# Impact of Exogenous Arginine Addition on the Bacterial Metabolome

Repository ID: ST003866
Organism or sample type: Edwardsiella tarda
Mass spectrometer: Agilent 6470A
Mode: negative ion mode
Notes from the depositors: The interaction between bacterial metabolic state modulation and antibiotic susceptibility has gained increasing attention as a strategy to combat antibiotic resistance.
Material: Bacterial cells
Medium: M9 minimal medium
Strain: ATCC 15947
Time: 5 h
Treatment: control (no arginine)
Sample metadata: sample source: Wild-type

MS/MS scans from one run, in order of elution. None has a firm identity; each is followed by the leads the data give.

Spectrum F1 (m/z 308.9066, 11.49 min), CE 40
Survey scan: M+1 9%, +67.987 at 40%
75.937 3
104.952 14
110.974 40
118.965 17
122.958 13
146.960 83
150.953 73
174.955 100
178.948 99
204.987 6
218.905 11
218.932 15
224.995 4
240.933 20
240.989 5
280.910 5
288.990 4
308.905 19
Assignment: Reads as inorganic or metal-containing ion.

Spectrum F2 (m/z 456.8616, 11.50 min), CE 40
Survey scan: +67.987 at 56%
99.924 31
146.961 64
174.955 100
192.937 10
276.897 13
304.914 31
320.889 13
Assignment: Reads as inorganic or metal-containing ion.

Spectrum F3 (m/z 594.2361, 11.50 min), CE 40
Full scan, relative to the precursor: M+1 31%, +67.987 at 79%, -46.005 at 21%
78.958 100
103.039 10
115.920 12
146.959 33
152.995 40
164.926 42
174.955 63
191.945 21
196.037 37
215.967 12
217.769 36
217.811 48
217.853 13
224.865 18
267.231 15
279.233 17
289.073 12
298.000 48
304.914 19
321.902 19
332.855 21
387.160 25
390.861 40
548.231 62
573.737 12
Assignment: Mass differences fit CH2O2 to 548.231. No confident formula. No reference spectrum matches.

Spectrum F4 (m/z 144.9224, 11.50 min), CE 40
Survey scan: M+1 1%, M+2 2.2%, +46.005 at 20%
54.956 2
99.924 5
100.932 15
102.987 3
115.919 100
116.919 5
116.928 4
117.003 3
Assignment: Reads as inorganic or metal-containing ion.

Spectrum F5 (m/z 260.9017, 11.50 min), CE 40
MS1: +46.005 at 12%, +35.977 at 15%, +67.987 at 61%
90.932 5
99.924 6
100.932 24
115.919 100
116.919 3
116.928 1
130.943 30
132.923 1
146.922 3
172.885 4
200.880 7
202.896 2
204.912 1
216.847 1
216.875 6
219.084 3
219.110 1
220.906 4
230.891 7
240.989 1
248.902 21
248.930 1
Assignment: Reads as inorganic or metal-containing ion.

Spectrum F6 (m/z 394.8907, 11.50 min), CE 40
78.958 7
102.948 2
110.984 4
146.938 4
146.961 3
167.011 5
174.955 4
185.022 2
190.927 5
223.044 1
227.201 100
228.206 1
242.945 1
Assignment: Reads as inorganic or metal-containing ion. This scan alone may not settle the call. The spectrum may be mixed.

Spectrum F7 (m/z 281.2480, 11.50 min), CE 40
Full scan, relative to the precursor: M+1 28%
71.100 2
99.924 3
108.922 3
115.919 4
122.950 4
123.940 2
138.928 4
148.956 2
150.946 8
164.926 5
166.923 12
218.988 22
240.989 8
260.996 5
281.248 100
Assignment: Ion formula probably C18H33O2-.

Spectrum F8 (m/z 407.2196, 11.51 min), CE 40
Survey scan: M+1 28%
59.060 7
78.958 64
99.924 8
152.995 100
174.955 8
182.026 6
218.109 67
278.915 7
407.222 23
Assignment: Main product ions: 152.995 C3H6O5P-, 78.958 O3P-. Tentatively the lipid LPA 16:1 (C19H37O7P, [M-H]-).

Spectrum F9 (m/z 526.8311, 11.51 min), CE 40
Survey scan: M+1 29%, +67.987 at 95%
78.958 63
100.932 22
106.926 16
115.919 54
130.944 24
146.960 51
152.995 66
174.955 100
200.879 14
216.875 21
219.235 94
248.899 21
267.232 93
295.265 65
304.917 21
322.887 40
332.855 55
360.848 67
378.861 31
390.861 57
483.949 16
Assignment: Reads as inorganic or metal-containing ion.

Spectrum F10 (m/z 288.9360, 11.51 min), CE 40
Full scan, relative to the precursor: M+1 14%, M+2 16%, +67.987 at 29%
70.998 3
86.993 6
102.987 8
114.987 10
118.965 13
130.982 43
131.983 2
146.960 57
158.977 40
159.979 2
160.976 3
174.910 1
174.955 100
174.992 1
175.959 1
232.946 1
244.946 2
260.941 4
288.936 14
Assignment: Reads as inorganic or metal-containing ion.

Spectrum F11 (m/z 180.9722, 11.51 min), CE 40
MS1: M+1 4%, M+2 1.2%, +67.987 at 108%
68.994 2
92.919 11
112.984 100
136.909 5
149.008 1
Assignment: Reads as inorganic or metal-containing ion.

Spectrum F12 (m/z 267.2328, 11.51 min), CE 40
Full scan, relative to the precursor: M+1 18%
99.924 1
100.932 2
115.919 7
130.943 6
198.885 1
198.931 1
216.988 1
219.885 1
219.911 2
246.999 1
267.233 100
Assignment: The ion is C17H31O2-. May be an in-source fragment.

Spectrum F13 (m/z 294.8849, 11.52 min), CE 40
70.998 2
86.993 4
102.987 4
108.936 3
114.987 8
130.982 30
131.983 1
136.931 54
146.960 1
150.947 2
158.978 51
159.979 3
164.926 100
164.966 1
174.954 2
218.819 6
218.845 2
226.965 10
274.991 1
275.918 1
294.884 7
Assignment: Reads as inorganic or metal-containing ion. The spectrum may be mixed.

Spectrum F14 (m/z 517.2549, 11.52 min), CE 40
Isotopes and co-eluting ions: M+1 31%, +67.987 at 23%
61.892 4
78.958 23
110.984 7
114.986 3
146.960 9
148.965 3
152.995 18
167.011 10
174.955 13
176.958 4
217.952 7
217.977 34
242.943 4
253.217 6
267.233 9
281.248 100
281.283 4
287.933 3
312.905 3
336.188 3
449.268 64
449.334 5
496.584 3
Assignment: Tentatively the lipid LPG 17:1 (C23H45O9P, [M+Na-2H]-). Another ion of the same compound would help confirm this.

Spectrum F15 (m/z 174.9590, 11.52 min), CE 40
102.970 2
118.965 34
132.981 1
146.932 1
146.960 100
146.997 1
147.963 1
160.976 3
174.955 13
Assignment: Reads as inorganic or metal-containing ion. The spectrum may be mixed.
